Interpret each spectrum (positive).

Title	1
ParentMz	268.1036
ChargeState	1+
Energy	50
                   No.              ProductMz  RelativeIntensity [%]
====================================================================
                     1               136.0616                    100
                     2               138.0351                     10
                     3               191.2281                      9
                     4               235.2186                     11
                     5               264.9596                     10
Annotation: Best ion formula, uncertain: C10H14N5O4+. Eluted at 2.5 min.
Fragment ions: 136.0616 = C5H6N5+
Candidates for C10H13N5O4 [M+H]+, with the chance of each: 2-(hydroxymethyl)-5-(2-imino-1H-purin-9-yl)oxolane-3,4-diol, N=c1nc2c(c[nH]1)ncn2C1OC(CO)C(O)C1O (0.15) | Adenosine, Nc1ncnc2c1ncn2C1OC(CO)C(O)C1O (0.05) | 2-(6-aminopurin-9-yl)oxane-3,4,5-triol, Nc1ncnc2c1ncn2C1OCC(O)C(O)C1O (0.03) | something else (0.77)

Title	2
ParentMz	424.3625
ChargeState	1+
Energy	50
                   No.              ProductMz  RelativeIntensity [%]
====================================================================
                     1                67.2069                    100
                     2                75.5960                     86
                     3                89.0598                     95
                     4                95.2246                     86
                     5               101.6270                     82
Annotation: Best ion formula, uncertain: C22H50NO6+. A better scan would help confirm this. Much of the strong signal is not assigned to this ion. Eluted at 2.5 min.

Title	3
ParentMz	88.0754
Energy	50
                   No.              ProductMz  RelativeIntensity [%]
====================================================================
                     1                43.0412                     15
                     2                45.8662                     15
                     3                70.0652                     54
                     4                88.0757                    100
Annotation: Likely formula C4H9NO ([M+H]+, ion C4H10NO+). A better scan would help confirm this. Eluted at 2.5 min.
Fragment ions: 70.0652 = C4H8N+ (loss of H2O) | 88.0757 = C4H10NO+ (precursor)
Candidates for C4H9NO [M+H]+, with the chance of each: 2-(1-Aziridinyl)ethanol, OCCN1CC1 (0.29) | 1-aminocyclobutan-1-ol, NC1(O)CCC1 (0.03) | something else (0.68)

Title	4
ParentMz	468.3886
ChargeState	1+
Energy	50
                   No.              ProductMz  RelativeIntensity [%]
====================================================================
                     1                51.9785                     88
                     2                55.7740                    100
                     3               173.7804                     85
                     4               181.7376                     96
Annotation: Best ion formula, uncertain: C24H54NO7+. A better scan would help confirm this. Much of the strong signal is not assigned to this ion. Eluted at 2.5 min.

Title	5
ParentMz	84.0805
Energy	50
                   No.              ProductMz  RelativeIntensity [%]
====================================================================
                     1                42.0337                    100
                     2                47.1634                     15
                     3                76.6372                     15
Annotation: The ion is C5H10N+. A better scan would help confirm this. Eluted at 2.5 min.
Fragment ions: 42.0337 = C2H4N+ (loss of C3H6)
Candidates for C5H9N [M+H]+, with the chance of each: Pentanenitrile, CCCCC#N (0.20) | something else (0.80)

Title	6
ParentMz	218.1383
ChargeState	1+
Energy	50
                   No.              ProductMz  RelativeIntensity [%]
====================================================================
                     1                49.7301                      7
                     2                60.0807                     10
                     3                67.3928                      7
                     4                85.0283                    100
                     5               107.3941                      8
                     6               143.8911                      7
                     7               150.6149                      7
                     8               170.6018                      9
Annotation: The ion is C10H20NO4+. Eluted at 2.5 min.
Fragment ions: 60.0807 = C3H10N+ | 85.0283 = C4H5O2+

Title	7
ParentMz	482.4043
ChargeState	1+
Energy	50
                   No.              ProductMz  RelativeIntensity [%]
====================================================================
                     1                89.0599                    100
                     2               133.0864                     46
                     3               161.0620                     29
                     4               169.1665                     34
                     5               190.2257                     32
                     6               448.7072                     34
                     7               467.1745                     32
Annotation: The ion is C25H56NO7+. A better scan would help confirm this. Much of the strong signal is not assigned to this ion. Eluted at 2.5 min.

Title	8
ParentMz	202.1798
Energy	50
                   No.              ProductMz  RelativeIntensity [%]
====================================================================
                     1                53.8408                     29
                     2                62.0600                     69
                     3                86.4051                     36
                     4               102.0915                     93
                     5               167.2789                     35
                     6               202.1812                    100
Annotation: [M+H]+ of C11H23NO2; best candidate, uncertain: 4-Hydroxy-1-(2-hydroxyethyl)-2,2,6,6-tetramethylpiperidine, CC1(C)CC(O)CC(C)(C)N1CCO. Eluted at 2.5 min.
Fragment ions: 62.0600 = C2H8NO+ | 102.0915 = C5H12NO+ | 202.1812 = C11H24NO2+ (precursor)
Candidates for C11H23NO2 [M+H]+, with the chance of each: 4-Hydroxy-1-(2-hydroxyethyl)-2,2,6,6-tetramethylpiperidine, CC1(C)CC(O)CC(C)(C)N1CCO (0.57) | something else (0.43)

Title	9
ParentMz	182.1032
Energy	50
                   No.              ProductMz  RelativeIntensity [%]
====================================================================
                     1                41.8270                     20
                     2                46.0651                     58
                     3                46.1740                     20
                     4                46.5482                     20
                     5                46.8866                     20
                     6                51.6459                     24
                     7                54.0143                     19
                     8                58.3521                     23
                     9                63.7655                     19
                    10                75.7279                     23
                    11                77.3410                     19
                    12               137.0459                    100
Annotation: Likely formula C7H11N5O ([M+H]+, ion C7H12N5O+). Much of the strong signal is not assigned to this ion. Eluted at 2.5 min.

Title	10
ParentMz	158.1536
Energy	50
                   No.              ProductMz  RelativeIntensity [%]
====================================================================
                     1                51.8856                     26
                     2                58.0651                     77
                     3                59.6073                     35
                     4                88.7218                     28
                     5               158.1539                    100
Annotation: The ion is C9H20NO+. A better scan would help confirm this. Eluted at 2.5 min.

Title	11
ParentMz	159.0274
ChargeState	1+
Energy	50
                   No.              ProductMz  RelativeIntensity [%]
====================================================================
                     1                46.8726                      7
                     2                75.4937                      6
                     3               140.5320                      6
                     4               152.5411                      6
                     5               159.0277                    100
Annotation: Best ion formula, uncertain: C5H4N4NaO+. A better scan would help confirm this. Eluted at 2.5 min.

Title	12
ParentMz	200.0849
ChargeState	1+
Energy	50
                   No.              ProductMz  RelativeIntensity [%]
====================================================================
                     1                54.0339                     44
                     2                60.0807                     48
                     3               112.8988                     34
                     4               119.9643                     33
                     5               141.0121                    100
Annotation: Likely formula C8H13N3OS ([M+H]+, ion C8H14N3OS+). Eluted at 2.5 min.
Fragment ions: 54.0339 = C3H4N+ | 60.0807 = C3H10N+ | 141.0121 = C5H5N2OS+ (loss of C3H9N)

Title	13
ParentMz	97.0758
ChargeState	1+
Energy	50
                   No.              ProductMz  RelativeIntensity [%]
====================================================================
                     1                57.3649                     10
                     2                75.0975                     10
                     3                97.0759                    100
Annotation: The ion is C5H9N2+. A better scan would help confirm this. Eluted at 2.5 min.

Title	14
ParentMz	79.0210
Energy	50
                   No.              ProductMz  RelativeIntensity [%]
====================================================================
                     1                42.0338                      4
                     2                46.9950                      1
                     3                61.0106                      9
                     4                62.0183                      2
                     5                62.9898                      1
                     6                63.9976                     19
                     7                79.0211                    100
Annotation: Likely Dimethyl sulfoxide, C[S+](C)[O-] (C2H6OS, [M+H]+). Eluted at 2.5 min.
Fragment ions: 61.0106 = C2H5S+ (loss of H2O) | 79.0211 = C2H7OS+ (precursor)
Candidates for C2H6OS [M+H]+, with the chance of each: Dimethyl sulfoxide, C[S+](C)[O-] (0.77) | something else (0.23)

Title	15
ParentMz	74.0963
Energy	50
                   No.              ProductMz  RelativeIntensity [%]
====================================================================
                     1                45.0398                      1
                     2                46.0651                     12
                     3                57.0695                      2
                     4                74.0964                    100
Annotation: The ion is C4H12N+. Likely class: Organonitrogen compounds. Possibly formed in the source. Eluted at 2.5 min.
Fragment ions: 46.0651 = C2H8N+ (loss of C2H4) | 57.0695 = C4H9+ (loss of NH3) | 74.0964 = C4H12N+ (precursor)

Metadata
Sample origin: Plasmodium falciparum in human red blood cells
Instrument: Thermo Orbitrap Exploris 240
Strain: PfD7-GFP
Material: red blood cells
Health: infected
Time: 12 h
Dose: 41 µM
This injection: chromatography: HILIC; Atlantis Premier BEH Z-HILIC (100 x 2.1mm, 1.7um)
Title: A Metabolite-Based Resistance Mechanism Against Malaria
